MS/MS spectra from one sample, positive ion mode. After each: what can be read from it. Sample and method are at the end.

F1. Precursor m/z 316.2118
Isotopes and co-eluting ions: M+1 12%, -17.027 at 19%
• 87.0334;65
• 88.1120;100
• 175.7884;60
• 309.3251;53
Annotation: Best ion formula, uncertain: C16H30NO5+. Much of the strong signal is not assigned to this ion. Retention time: 17.3 min. CE 30.

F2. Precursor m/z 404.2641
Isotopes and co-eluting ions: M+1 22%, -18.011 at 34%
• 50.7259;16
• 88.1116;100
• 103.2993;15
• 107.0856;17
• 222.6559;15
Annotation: Best ion formula, uncertain: C20H38NO7+. This ion alone may not settle the call. Retention time: 17.3 min. CE 30.
Peak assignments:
88.1116 C5H14N+
107.0856 C8H11+

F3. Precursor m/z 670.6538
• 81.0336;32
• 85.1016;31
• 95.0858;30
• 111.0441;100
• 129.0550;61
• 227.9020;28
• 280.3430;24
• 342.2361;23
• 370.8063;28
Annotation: Tentatively the lipid Cer 41:1;O3 (C41H81NO4, [M+NH4]+). The selected precursor is its M+1 isotope peak. The spectrum may be mixed. Retention time: 17.3 min. CE 30.

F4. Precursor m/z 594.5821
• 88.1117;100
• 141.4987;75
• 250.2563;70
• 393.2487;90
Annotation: Tentatively the lipid Cer 38:1;O2 (C38H75NO3, [M+H]+). Much of the strong signal is not assigned to this ion. The spectrum may be mixed. Retention time: 17.3 min. CE 30.

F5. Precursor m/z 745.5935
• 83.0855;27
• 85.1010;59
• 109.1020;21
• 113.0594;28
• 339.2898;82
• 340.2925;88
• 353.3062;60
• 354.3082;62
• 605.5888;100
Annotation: Composition C42H83NO7P+; not identified further. The selected precursor is its M+1 isotope peak. Retention time: 17.3 min. CE 30.

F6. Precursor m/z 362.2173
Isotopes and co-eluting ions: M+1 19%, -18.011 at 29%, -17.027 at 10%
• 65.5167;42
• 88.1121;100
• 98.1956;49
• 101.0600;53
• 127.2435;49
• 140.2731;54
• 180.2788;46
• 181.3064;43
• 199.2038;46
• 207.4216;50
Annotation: Composition C17H32NO7+; not identified further. A better scan would help confirm this. Much of the strong signal is not assigned to this ion. Retention time: 17.3 min. CE 30.

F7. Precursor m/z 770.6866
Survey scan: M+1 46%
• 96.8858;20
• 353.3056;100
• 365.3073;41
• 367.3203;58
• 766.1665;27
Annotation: Best ion formula, uncertain: C46H92NO7+. A better scan would help confirm this. Retention time: 17.3 min. CE 30.

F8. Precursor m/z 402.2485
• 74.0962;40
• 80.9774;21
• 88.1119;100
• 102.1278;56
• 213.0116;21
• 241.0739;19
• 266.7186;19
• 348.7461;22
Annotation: By mass alone: 102.1278 C6H16N+, 88.1119 C5H14N+, 74.0962 C4H12N+. Tentative formulas, best first: C20H36NO7+ (51% of fragment height). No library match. The spectrum may be mixed. Retention time: 17.3 min. CE 30.

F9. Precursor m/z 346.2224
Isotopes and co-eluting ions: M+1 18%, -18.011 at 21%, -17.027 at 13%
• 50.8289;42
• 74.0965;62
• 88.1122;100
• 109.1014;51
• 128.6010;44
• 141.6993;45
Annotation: Best ion formula, uncertain: C17H32NO6+. Retention time: 17.3 min. CE 30.
Peak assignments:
74.0965 C4H12N+
88.1122 C5H14N+
109.1014 C8H13+

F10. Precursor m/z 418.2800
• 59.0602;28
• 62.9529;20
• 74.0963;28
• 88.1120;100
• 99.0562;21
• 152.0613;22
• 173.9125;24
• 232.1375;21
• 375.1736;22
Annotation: By mass alone: 88.1120 C5H14N+, 74.0963 C4H12N+, 59.0602 C2H7N2+. Formula: undetermined. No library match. The spectrum may be mixed. Retention time: 17.3 min. CE 30.

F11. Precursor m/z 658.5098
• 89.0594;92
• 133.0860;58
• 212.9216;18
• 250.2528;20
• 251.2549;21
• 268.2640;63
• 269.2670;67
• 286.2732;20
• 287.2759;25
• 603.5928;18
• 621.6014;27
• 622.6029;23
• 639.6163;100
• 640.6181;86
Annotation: Best ion formula, uncertain: C33H72NO11+. A better scan would help confirm this. Much of the strong signal is not assigned to this ion. The spectrum may be mixed. Retention time: 17.3 min. CE 30.

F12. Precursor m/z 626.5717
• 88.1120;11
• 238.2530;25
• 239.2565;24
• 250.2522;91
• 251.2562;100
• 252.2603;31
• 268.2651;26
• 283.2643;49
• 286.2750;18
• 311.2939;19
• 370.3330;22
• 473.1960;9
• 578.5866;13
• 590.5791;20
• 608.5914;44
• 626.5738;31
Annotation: Composition C38H76NO5+; not identified further. A better scan would help confirm this. The spectrum may be mixed. Retention time: 17.3 min. CE 30.

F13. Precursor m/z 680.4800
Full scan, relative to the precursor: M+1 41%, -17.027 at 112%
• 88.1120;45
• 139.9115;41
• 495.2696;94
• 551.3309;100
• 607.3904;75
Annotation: Best ion formula, uncertain: C42H67NO4P+. Retention time: 17.3 min. CE 30.

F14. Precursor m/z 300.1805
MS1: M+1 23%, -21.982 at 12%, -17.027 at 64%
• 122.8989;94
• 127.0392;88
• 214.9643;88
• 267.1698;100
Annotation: Best ion formula, uncertain: C15H26NO5+. This ion alone may not settle the call. Much of the strong signal is not assigned to this ion. Retention time: 17.3 min. CE 30.

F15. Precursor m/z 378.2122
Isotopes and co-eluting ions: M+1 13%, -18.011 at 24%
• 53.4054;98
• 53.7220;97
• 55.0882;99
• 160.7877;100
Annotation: Best ion formula, uncertain: C17H32NO8+. A better scan would help confirm this. Much of the strong signal is not assigned to this ion. Retention time: 17.3 min. CE 30.

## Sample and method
Source: Caenorhabditis elegans
Acquired on: Thermo Orbitrap ID-X Tribrid
Material: whole worms (day 1 adults)
Method: positive mode lipidomics, C18
Genotype: osm-8(dr170) mutant
Medium: NGM plates with OP50, 51 mM NaCl
Time: day 1 adult
Sample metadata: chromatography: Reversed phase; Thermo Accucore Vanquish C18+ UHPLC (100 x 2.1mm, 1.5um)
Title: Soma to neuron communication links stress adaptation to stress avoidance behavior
